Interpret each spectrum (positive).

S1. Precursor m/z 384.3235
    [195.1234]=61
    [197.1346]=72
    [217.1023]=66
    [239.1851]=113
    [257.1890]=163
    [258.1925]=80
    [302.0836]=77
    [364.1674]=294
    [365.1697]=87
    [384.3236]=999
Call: Best ion formula, uncertain: C26H42NO+. This scan alone may not settle the call. Retention 336 s.

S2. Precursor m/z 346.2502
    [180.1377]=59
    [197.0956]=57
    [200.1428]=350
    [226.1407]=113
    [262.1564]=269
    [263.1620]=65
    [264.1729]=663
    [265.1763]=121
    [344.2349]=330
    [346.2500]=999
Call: Candidate ion formulas, none certain: C18H37NO3P+, score 0.20. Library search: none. Retention 341 s.

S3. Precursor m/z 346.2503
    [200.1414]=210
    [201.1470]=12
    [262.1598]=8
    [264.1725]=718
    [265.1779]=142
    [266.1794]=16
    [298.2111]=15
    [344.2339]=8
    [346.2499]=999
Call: Candidate ion formulas, none certain: C18H37NO3P+, score 0.09. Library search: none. Retention 346 s.

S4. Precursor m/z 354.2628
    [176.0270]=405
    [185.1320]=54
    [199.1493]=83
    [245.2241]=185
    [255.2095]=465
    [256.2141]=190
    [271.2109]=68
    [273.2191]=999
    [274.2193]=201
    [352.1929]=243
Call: Best ion formula, uncertain: C20H36NO4+. Retention 352 s.

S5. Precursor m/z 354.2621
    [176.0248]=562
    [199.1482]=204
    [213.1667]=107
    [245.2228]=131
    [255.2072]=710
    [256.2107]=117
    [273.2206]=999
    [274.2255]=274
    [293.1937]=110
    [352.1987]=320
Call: Best ion formula, uncertain: C20H36NO4+. This scan alone may not settle the call. Some main peaks are unassigned, so the spectrum may be mixed. Retention 353 s.

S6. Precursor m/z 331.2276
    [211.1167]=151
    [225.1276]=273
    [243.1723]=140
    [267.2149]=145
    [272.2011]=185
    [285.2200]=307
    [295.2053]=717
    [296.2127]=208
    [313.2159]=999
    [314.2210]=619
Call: Best ion formula, uncertain: C21H31O3+. Estimated probability 0.68. Retention 356 s.
Peaks:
313.2159 = C21H29O2+ (loss of H2O)
296.2127 = C21H28O+•
295.2053 = C21H27O+ (loss of 2 H2O)
285.2200 = C20H29O+ (loss of CH2O2)
Candidates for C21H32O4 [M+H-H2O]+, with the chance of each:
CC(=O)C1(O)CCC2C3CCC4CC(O)CCC4(C)C3C(=O)CC21C (0.07)
Alfadolone, CC12CC(=O)C3C(CCC4CC(O)CCC43C)C1CCC2C(=O)CO (0.05)
not listed (0.88)

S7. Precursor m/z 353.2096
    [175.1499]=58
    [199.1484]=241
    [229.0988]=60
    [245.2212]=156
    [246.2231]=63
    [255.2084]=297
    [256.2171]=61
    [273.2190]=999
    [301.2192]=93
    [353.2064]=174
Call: Best ion formula, uncertain: C21H30NaO3+. This ion alone may not settle the call. Retention 356 s.

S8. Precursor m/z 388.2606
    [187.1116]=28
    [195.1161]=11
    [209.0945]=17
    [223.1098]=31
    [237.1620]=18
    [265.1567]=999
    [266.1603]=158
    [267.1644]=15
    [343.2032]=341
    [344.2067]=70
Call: Best ion formula, uncertain: C25H35NNaO+. This ion alone may not settle the call. Estimated probability 0.72. Retention 356 s.
Peaks:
343.2032 = C23H28NaO+ (loss of C2H7N)
265.1567 = C17H22NaO+

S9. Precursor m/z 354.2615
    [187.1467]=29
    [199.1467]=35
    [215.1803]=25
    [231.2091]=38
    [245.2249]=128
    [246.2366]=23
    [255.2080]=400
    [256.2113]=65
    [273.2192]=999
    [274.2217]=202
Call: Best ion formula, uncertain: C20H36NO4+. This scan alone may not settle the call. Retention 357 s.

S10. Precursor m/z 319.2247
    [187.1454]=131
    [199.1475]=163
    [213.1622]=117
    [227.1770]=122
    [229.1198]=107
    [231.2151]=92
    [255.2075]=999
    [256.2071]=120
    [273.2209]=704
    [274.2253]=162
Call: The ion is C20H31O3+. This scan alone may not settle the call. Some main peaks are unassigned, so the spectrum may be mixed. Retention 357 s.

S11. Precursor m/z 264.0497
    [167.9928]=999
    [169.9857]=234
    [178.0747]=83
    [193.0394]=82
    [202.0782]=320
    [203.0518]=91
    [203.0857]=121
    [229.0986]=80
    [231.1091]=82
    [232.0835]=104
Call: C13H14NOS2+; most likely C13H13NOS2 as [M+H]+. No structure assigned. This scan alone may not settle the call. Estimated probability 0.75. Retention 358 s.
Peaks:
203.0518 = C12H11OS+ (loss of CH3NS)
169.9857 = C7H6OS2+•
167.9928 = C7H6NS2+ (loss of C6H8O)
Candidates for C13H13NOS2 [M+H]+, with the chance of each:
2-(1,3-benzothiazol-2-ylsulfanyl)cyclohexan-1-one, O=C1CCCCC1Sc1nc2ccccc2s1 (0.45)
not listed (0.55)

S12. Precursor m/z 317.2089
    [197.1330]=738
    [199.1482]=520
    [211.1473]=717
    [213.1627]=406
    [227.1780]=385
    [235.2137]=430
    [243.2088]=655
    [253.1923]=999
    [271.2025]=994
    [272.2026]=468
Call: Best ion formula, uncertain: C18H30NaO3+. Retention 366 s.

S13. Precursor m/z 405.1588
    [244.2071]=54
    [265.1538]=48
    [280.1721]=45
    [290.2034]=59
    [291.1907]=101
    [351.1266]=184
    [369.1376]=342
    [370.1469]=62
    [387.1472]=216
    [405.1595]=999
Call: Precursor loses H2O to 387.1472, 2 H2O to 369.1376, 3 H2O to 351.1266. Candidate ion formulas, none certain: C19H25N4O4S+, score 0.46. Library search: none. Retention 368 s.

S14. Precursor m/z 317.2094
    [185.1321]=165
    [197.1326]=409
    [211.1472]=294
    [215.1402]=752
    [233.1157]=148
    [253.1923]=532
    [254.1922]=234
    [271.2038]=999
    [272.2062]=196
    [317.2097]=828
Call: The ion is C20H29O3+. This scan alone may not settle the call. Retention 370 s.

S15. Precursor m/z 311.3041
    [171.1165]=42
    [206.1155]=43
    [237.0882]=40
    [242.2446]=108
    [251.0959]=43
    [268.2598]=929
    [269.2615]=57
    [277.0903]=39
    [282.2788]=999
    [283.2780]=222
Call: Best ion formula, uncertain: C19H39N2O+. This ion alone may not settle the call. Some main peaks are unassigned, so the spectrum may be mixed. Retention 372 s.

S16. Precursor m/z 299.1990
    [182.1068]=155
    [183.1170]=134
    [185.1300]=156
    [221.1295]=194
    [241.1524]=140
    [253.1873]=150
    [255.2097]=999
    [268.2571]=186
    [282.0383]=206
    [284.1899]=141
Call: Best ion formula, uncertain: C20H27O2+. This scan alone may not settle the call. Some main peaks are unassigned, so the spectrum may be mixed. Retention 376 s.

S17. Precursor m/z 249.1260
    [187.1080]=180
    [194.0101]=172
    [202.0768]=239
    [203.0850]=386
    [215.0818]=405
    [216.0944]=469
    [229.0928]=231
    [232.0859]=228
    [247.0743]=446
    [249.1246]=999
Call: Precursor loses C2H6O to 203.0850. No formula scored well. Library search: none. Retention 379 s.

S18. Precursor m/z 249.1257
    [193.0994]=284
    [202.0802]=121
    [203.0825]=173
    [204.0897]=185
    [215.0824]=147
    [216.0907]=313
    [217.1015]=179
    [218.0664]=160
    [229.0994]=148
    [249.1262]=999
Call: Best ion formula, uncertain: C18H17O+. This ion alone may not settle the call. Retention 379 s.

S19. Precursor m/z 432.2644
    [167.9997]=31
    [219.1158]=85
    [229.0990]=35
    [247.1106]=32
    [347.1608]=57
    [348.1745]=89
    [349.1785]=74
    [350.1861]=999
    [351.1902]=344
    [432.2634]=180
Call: Best ion formula, uncertain: C27H34N3O2+. Estimated probability 0.80. Retention 382 s.
Peaks:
432.2634 = C27H34N3O2+ precursor
350.1861 = C21H24N3O2+ (loss of C6H10)
219.1158 = C17H15+

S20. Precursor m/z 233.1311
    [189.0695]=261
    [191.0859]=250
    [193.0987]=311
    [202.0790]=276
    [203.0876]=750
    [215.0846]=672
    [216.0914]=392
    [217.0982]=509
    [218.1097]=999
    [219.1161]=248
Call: Best ion formula, uncertain: C18H17+. This scan alone may not settle the call. Some main peaks are unassigned, so the spectrum may be mixed. Retention 383 s.

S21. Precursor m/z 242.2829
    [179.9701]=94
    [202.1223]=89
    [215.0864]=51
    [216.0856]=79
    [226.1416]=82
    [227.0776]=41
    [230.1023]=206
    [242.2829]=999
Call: Best ion formula, uncertain: C16H36N+. This scan alone may not settle the call. Retention 387 s.

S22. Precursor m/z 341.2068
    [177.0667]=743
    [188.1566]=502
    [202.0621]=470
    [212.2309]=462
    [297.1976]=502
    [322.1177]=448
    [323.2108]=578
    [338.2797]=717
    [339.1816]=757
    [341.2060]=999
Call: Best ion formula, uncertain: C20H30NaO3+. This ion alone may not settle the call. Retention 390 s.

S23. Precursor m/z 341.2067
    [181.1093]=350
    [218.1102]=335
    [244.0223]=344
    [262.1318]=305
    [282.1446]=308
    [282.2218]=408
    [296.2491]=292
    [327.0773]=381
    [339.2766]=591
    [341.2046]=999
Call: Best ion formula, uncertain: C20H30NaO3+. This ion alone may not settle the call. Retention 391 s.

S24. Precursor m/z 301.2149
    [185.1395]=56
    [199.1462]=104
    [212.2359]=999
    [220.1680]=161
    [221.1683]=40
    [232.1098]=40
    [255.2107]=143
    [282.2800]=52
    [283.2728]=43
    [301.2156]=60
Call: The ion is C20H29O2+. This scan alone may not settle the call. Some main peaks are unassigned, so the spectrum may be mixed. Retention 394 s.

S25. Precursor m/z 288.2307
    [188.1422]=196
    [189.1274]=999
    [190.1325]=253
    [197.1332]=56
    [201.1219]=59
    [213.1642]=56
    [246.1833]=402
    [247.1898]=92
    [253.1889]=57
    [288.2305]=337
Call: Best ion formula, uncertain: C19H30NO+. This scan alone may not settle the call. Estimated probability 0.73. Retention 398 s.
Peaks:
288.2305 = C19H30NO+ precursor
213.1642 = C16H21+ (loss of C3H9NO)
189.1274 = C13H17O+ (loss of C6H13N)

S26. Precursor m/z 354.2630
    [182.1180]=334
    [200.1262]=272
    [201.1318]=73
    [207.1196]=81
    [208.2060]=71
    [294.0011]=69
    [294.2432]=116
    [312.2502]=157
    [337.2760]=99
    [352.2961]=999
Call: Best ion formula, uncertain: C20H36NO4+. Retention 399 s.

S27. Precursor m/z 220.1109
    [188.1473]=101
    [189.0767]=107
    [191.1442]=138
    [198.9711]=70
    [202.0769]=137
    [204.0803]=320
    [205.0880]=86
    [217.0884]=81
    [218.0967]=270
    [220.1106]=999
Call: Best ion formula, uncertain: C16H14N+. This scan alone may not settle the call. Retention 400 s.

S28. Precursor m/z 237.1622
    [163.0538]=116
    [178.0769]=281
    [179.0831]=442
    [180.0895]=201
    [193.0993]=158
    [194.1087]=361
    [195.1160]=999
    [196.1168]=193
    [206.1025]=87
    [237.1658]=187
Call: Best ion formula, uncertain: C18H21+. This scan alone may not settle the call. Retention 408 s.

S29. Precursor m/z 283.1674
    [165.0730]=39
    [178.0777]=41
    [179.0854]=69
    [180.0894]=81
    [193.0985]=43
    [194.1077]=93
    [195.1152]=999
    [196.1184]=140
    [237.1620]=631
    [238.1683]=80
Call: Precursor loses CH2O2 to 237.1620. Candidate ion formulas, none certain: C12H28O5P+, score 0.21. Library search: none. Retention 408 s.

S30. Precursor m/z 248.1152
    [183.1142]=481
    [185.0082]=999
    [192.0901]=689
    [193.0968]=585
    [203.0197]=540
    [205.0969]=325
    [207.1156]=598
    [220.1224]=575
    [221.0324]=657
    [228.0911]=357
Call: Best ion formula, uncertain: C10H19ClN3O2+. This scan alone may not settle the call. Some main peaks are unassigned, so the spectrum may be mixed. Retention 411 s.

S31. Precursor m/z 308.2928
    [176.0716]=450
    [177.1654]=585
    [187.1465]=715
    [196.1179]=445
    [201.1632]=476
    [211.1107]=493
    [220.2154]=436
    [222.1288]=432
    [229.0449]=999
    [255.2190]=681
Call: Best ion formula, uncertain: C20H38NO+. This scan alone may not settle the call. Some main peaks are unassigned, so the spectrum may be mixed. Retention 414 s.

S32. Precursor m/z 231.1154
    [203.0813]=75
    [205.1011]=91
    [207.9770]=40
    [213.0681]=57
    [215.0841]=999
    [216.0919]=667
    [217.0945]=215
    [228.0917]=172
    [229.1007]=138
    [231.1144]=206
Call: Candidate ion formulas, none certain: C10H19N2O2S+, score 0.52. Under C10H19N2O2S+: fragment formulas: 215.0841 C9H15N2O2S+, 205.1011 C8H17N2O2S+. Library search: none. Retention 419 s.

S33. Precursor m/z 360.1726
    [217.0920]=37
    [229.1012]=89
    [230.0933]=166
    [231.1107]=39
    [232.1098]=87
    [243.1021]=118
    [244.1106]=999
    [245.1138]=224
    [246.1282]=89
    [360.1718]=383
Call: Candidate ion formulas, none certain: C20H27NO3P+, score 0.47. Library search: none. Retention 420 s.

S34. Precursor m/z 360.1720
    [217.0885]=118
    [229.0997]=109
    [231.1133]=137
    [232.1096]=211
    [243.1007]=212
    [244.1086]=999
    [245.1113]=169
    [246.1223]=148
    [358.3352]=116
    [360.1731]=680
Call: Best ion formula, uncertain: C19H23FN3O3+. Estimated probability 0.66. Retention 422 s.
Peaks:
360.1731 = C19H23FN3O3+ precursor
246.1223 = C13H16N3O2+
243.1007 = C15H15O3+
232.1096 = C9H15FN3O3+
229.0997 = C13H12FN3+•
Candidates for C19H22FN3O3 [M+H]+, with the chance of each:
Grepafloxacin, Cc1c(F)c(N2CCNC(C)C2)cc2c1c(=O)c(C(=O)O)cn2C1CC1 (0.24)
not listed (0.76)

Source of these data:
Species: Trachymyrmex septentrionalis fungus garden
Mass spectrometer: maXis
Material: fungus garden
Extract: dichloromethane/methanol
Method: C18 reversed phase, ESI, maXis Q-TOF
Title: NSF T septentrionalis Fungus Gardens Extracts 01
